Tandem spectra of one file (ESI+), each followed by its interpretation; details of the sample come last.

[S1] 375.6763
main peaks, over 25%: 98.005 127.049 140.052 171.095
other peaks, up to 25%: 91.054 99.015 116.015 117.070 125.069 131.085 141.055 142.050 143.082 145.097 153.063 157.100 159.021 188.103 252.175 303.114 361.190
Fragments with one fitting formula: 157.100 C12H13+, 131.085 C10H11+, 127.049 C5H7N2O2+, 117.070 C9H9+, 91.054 C7H7+. RT = 5.1 min

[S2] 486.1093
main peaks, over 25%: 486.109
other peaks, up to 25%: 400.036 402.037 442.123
The ion is C23H23ClFNNaO6+. This ion alone may not settle the call. RT = 5.4 min

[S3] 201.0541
main peaks, over 25%: 127.053 [C10H7+ loss of C2H2O3] 155.052 183.044 [C12H7O2+ loss of H2O]
other peaks, up to 25%: 103.054 [C8H7+ loss of C4H2O3] 126.046 128.056 145.064 [C10H9O+ loss of C2O2] 156.053 184.047 201.054 [precursor]
Ion C12H9O3+, likely [M+H]+ of C12H8O3; structure open. Confidence 0.82. RT = 5.6 min

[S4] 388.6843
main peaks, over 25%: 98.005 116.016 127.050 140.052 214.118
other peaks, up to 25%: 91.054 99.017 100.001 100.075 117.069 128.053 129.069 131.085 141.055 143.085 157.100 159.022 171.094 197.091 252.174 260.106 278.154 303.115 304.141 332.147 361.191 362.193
Fragments with one fitting formula: 157.100 C12H13+, 131.085 C10H11+, 129.069 C10H9+, 127.050 C5H7N2O2+, 117.069 C9H9+, 91.054 C7H7+. RT = 5.2 min

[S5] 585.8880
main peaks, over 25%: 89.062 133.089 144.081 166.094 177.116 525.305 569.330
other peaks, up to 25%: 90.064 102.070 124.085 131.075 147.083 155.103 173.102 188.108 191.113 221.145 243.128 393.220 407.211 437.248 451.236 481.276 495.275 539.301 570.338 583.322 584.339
Fragments with one fitting formula: 173.102 C6H13N4O2+, 144.081 C10H10N+. RT = 6.2 min

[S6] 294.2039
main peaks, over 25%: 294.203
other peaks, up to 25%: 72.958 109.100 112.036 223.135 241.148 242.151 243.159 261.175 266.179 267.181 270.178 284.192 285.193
Likely N-Dodecanoyl-N-methylglycine, CCCCCCCCCCCC(=O)N(C)CC(=O)O or a close isomer (C15H29NO3, [M+Na]+). RT = 6.3 min

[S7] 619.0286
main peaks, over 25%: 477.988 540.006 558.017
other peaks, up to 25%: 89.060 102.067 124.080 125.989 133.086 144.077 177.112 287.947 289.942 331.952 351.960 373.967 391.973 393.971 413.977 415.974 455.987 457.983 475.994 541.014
Likely inorganic or metal-containing ion. Confidence 0.80. RT = 5.0 min

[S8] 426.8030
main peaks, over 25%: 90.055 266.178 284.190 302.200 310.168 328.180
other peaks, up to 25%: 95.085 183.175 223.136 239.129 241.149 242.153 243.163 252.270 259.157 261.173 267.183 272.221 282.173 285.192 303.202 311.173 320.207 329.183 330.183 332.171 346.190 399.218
Fragments with one fitting formula: 95.085 C7H11+, 90.055 C3H8NO2+. RT = 6.3 min

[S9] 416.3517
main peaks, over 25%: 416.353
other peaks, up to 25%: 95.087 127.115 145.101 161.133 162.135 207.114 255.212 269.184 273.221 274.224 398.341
The ion is C27H46NO2+. A better scan would help confirm this. RT = 5.0 min

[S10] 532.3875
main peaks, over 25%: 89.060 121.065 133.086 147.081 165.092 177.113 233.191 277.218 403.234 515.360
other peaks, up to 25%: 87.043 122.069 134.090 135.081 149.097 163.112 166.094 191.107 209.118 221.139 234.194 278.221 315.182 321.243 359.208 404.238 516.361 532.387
Precursor loses NH3 to 515.360. Fragments with one fitting formula: 163.112 C11H15O+, 133.086 C6H13O3+, 121.065 C8H9O+, 89.060 C4H9O2+, 87.043 C4H7O2+. RT = 6.6 min

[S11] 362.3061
main peaks, over 25%: 119.085 [C9H11+]
other peaks, up to 25%: 91.053 104.060 117.069 [C9H9+] 120.088 242.209 [C14H28NO2+] 362.302 [precursor]
Ion C23H40NO2+, likely [M]+ of C23H40NO2; structure open. Confidence 0.75. RT = 5.1 min

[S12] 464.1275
main peaks, over 25%: 360.044 [C18H12ClFNO4+] 362.042 [C17H13ClNO6+] 378.054 [C18H14ClFNO5+ loss of C5H10O] 446.117 [C23H22ClFNO5+ loss of H2O] 464.128 [precursor]
other peaks, up to 25%: 202.051 [C8H9FNO4+] 214.050 361.047 363.045 379.057 380.052 447.120 448.115
[M+H]+ of C23H23ClFNO6; a weak lead is COc1cc2c(cc1C(O)c1cccc(Cl)c1F)c(=O)c(C(=O)O)cn2C(CO)C(C)C or something close to it. Class: Quinolines and derivatives. Confidence 0.50. RT = 5.4 min.
Candidates for C23H23ClFNO6 [M+H]+, with the chance of each: COc1cc2c(cc1C(O)c1cccc(Cl)c1F)c(=O)c(C(=O)O)cn2C(CO)C(C)C: 30%; COc1cc2c(cc1Cc1ccc(O)c(Cl)c1F)c(=O)c(C(=O)O)cn2C(CO)C(C)C: 22%; COc1cc2c(cc1Cc1cccc(Cl)c1F)c(O)c(C(=O)O)c(=O)n2C(CO)C(C)C: 4%; not listed: 44%

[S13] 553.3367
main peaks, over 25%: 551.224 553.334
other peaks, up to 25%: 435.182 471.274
Ion formula probably C28H50NaO9+. This ion alone may not settle the call. Much of the strong signal is not assigned to this ion. RT = 6.1 min

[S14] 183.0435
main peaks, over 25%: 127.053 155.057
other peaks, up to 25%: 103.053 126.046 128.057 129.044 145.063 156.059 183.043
Reads as calcium adduct ion (CaC6H11N2O2+). Confidence 0.54. RT = 5.6 min

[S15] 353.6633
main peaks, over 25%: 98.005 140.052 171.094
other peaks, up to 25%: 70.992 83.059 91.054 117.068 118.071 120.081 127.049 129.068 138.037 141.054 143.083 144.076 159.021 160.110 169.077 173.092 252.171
Fragments with one fitting formula: 127.049 C5H7N2O2+, 120.081 C8H10N+, 91.054 C7H7+. RT = 5.1 min

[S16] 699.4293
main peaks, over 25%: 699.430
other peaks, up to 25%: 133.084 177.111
The ion is C35H64NaO12+. This ion alone may not settle the call. RT = 6.4 min

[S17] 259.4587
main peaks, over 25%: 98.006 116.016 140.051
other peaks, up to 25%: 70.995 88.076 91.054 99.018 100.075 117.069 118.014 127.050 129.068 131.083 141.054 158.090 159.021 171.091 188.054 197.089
Unknown. RT = 5.2 min

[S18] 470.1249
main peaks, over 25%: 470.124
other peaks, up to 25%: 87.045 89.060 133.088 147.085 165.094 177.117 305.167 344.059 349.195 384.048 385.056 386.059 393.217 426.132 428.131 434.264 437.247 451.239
Precursor loses CO2 to 426.132. Fragments with one fitting formula: 89.060 C4H9O2+, 87.045 C4H7O2+. Tentative formulas, best first: C22H25NNaO7S+ 0.18. RT = 6.1 min

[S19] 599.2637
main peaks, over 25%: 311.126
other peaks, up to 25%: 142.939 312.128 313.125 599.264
Tentative formulas, best first: C28H43N2O10S+ 0.09. RT = 5.9 min

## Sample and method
Species: Homo sapiens
Instrument: maXis
Preparation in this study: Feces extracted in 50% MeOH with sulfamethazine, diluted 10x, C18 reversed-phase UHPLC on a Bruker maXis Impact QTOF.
Material: feces
Treatment: no buffer
Method: C18 RP-UHPLC, Bruker maXis Impact
Clinical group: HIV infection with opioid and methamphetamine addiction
Extract: 50% methanol
Title: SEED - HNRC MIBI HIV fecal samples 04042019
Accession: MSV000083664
